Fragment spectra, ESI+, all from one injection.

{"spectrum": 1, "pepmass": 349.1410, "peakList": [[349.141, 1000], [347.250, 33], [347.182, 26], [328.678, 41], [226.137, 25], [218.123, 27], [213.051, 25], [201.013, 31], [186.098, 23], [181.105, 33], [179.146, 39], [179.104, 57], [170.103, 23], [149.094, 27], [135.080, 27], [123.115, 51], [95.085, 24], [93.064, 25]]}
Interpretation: Ion formula probably C20H22NaO4+. This scan alone may not settle the call. Observed at 614 s.

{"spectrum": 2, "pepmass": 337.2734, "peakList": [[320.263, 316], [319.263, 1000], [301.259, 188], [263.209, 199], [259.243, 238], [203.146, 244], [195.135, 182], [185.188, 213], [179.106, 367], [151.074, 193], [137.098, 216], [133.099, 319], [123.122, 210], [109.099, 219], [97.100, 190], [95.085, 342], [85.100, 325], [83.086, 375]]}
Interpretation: C21H37O3+; most likely C21H36O3 as [M+H]+. No structure assigned. Observed at 616 s.

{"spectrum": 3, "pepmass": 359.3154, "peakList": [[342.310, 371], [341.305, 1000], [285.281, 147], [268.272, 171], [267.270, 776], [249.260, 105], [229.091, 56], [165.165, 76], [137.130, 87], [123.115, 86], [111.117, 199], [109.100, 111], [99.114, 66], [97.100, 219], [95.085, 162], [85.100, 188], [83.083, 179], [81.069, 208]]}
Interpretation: Ion formula C21H43O4+; adduct and structure open. This scan alone may not settle the call. Confidence 0.98. Observed at 617 s.
Peak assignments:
- m/z 81.069 C6H9+
- m/z 85.100 C6H13+
- m/z 95.085 C7H11+
- m/z 97.100 C7H13+
- m/z 109.100 C8H13+
- m/z 111.117 C8H15+
- m/z 341.305 C21H41O3+ loss of H2O

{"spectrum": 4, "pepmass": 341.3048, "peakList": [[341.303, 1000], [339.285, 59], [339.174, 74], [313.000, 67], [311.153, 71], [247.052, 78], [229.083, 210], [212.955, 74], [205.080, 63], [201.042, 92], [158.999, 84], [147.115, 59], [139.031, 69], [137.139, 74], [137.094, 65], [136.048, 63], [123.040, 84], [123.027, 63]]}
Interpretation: Ion formula probably C21H41O3+. This scan alone may not settle the call. Observed at 617 s.

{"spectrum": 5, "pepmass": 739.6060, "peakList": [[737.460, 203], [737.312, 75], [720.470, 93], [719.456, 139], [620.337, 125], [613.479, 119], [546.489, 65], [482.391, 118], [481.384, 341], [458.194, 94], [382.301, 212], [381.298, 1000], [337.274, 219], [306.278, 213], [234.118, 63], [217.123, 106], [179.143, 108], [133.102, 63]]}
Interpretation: Ion formula probably C42H84NaO8+. This scan alone may not settle the call. Confidence 0.86. Observed at 618 s.
Peak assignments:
- m/z 179.143 C12H19O+
- m/z 381.298 C23H41O4+
- m/z 481.384 C27H54NaO5+

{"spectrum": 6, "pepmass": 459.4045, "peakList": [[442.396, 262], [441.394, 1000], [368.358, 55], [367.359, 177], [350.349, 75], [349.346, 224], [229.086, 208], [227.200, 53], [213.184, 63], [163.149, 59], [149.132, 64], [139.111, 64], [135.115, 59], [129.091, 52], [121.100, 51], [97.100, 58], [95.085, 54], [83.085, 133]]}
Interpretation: A weak lead: MG 24:0;O, C27H54O5, [M+H]+. Confidence 0.53. Observed at 618 s.
Peak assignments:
- m/z 83.085 C6H11+
- m/z 95.085 C7H11+
- m/z 97.100 C7H13+
- m/z 121.100 C9H13+
- m/z 129.091 C7H13O2+
- m/z 135.115 C10H15+
- m/z 139.111 C9H15O+
- m/z 149.132 C11H17+
- m/z 213.184 C13H25O2+
- m/z 227.200 C14H27O2+
- m/z 349.346 C24H45O+
- m/z 441.394 C27H53O4+ loss of H2O

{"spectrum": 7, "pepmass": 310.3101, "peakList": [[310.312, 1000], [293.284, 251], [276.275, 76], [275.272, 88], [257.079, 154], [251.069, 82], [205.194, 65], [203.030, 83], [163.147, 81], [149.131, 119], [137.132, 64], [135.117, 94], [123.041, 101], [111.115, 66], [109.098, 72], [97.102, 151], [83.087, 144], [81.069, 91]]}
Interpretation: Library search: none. No confident formula. Losses from the precursor: NH3 to 293.284, H2O + NH3 to 275.272. Fragments with one fitting formula: 137.132 C10H17+. Observed at 621 s.

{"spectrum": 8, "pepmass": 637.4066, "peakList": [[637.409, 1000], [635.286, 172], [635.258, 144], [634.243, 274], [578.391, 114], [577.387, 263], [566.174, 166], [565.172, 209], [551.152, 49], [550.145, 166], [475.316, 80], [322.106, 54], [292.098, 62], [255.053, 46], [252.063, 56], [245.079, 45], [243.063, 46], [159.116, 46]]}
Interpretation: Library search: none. No confident formula. Fragments with one fitting formula: 159.116 C12H15+. Observed at 621 s.

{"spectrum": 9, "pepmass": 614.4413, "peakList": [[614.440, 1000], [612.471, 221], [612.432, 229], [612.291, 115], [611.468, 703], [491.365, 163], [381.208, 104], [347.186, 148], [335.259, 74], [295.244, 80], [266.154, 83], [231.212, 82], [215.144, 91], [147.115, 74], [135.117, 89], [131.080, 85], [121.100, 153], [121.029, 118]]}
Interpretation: Ion formula probably C37H60NO6+. This scan alone may not settle the call. Observed at 623 s.

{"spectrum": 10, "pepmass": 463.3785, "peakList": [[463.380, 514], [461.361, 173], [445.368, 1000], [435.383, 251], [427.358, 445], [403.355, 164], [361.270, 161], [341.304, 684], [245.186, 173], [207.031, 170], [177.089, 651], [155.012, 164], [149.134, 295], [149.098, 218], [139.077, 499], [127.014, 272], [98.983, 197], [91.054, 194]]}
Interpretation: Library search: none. No confident formula. Losses from the precursor: H2O to 445.368, CO to 435.383, 2 H2O to 427.358. Fragments with one fitting formula: 91.054 C7H7+. Often a marker: 91.054 (benzyl or tropylium); isomers are possible. Observed at 625 s.

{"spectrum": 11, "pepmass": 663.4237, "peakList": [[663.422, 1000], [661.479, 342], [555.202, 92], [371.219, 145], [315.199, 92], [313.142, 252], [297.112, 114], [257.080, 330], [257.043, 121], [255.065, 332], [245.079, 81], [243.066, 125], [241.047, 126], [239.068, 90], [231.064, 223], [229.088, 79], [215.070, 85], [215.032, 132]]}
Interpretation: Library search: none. No confident formula. Observed at 626 s.

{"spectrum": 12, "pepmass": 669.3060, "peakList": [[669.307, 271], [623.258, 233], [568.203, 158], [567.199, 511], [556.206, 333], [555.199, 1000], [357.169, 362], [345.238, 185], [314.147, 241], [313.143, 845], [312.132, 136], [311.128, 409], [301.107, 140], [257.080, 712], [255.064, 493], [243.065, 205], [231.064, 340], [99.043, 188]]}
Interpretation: Ion formula probably C40H45O9+. Confidence 0.63. Observed at 627 s.
Peak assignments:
- m/z 99.043 C5H7O2+
- m/z 231.064 C13H11O4+
- m/z 255.064 C15H11O4+
- m/z 257.080 C15H13O4+
- m/z 301.107 C17H17O5+
- m/z 311.128 C19H19O4+
- m/z 313.143 C19H21O4+
- m/z 357.169 C21H25O5+
- m/z 555.199 C33H31O8+
- m/z 556.206 C33H32O8+•
- m/z 567.199 C34H31O8+
- m/z 623.258 C38H39O8+ loss of C2H6O
- m/z 669.307 precursor

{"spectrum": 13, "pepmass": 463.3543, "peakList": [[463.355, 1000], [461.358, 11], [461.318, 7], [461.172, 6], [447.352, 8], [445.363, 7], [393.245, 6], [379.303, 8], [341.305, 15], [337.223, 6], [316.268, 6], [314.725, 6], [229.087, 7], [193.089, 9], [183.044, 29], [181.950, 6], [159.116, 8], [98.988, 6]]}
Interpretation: Ion formula probably C30H48NaO2+. Another ion of the same compound would help confirm this. Observed at 629 s.

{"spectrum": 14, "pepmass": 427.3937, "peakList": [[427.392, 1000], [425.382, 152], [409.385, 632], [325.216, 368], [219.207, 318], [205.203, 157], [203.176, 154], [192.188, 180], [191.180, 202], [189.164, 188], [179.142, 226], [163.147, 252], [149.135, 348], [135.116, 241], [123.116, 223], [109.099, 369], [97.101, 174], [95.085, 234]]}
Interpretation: Ion formula probably C30H51O+. Observed at 629 s.

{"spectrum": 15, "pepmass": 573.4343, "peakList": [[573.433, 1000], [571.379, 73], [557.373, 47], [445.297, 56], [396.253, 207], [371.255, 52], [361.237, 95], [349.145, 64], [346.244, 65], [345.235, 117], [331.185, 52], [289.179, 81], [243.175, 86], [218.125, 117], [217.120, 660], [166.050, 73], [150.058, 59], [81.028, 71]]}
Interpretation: Ion formula probably C30H62NaO8+. Another ion of the same compound would help confirm this. Observed at 629 s.

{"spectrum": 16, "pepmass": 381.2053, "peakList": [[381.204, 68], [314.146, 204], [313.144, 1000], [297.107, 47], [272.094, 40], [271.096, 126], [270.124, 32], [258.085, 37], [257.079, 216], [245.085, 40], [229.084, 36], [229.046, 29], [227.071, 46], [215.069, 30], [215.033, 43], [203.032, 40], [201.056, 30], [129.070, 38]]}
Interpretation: Ion formula probably C24H29O4+. This scan alone may not settle the call. Observed at 630 s.

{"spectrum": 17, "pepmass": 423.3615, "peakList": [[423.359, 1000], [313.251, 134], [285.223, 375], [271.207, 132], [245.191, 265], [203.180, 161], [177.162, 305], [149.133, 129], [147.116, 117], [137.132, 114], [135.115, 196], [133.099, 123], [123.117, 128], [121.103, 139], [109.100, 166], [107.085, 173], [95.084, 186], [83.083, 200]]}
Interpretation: Ion formula C30H47O+; adduct and structure open. This scan alone may not settle the call. Observed at 630 s.

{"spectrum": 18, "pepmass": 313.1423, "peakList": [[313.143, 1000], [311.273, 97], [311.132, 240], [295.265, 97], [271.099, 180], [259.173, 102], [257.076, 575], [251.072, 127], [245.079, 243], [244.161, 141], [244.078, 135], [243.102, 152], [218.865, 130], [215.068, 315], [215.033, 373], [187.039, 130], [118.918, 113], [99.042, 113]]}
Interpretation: C19H21O4+; most likely C19H20O4 as [M+H]+. No structure assigned. Observed at 631 s.

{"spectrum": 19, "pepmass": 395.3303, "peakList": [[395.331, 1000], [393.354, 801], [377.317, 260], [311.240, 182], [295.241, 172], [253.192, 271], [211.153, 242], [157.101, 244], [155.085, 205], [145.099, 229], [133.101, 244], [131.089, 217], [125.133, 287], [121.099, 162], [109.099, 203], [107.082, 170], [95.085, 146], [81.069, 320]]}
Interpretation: Ion formula C28H43O+; adduct and structure open. Observed at 634 s.

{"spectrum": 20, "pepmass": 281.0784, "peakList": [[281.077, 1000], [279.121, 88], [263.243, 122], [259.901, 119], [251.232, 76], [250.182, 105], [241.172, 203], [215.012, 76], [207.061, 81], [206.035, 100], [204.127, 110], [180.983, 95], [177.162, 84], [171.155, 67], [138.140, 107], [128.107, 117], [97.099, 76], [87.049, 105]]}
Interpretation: Ion formula probably C15H14NaO4+. This scan alone may not settle the call. Observed at 634 s.

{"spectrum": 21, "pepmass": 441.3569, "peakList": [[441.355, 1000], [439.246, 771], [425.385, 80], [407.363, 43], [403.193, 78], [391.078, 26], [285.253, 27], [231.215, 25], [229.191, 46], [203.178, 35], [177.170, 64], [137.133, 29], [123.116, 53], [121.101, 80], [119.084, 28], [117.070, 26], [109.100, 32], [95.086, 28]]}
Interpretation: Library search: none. No confident formula. Fragments with one fitting formula: 123.116 C9H15+, 121.101 C9H13+. Observed at 635 s.

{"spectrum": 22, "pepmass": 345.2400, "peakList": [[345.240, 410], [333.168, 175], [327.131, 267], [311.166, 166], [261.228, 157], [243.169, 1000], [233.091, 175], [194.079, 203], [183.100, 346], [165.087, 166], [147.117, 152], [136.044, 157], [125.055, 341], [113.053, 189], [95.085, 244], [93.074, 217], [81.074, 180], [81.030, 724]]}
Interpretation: Ion formula probably C20H34NaO3+. This scan alone may not settle the call. Much of the strong signal is not assigned to this ion. Observed at 636 s.

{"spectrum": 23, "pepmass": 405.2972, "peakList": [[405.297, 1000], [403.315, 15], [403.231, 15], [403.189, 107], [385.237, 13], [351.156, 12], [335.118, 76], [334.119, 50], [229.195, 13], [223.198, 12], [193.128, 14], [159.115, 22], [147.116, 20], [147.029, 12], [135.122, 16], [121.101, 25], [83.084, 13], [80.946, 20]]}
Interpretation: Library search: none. No confident formula. Fragments with one fitting formula: 147.116 C11H15+, 121.101 C9H13+. Observed at 638 s.

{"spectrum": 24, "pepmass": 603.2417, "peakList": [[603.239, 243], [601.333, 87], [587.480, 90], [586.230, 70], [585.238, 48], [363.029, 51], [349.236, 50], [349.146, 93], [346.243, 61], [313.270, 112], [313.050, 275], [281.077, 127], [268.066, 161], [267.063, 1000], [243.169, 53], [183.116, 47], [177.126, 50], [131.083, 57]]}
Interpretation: Ion formula probably C31H39O12+. Confidence 0.59. Observed at 638 s.
Peak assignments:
- m/z 177.126 C12H17O+
- m/z 183.116 C14H15+
- m/z 267.063 C16H11O4+
- m/z 349.146 C15H25O9+
- m/z 349.236 C21H33O4+
- m/z 603.239 precursor

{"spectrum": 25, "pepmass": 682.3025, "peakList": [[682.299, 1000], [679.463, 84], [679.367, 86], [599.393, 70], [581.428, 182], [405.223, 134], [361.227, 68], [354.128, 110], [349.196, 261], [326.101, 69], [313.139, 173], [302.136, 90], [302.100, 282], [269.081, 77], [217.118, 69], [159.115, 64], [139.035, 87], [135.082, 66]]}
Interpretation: Ion formula probably C40H44NO9+. This scan alone may not settle the call. Observed at 642 s.

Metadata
Source: Citrus sinensis
MS platform: maXis 4G
Preparation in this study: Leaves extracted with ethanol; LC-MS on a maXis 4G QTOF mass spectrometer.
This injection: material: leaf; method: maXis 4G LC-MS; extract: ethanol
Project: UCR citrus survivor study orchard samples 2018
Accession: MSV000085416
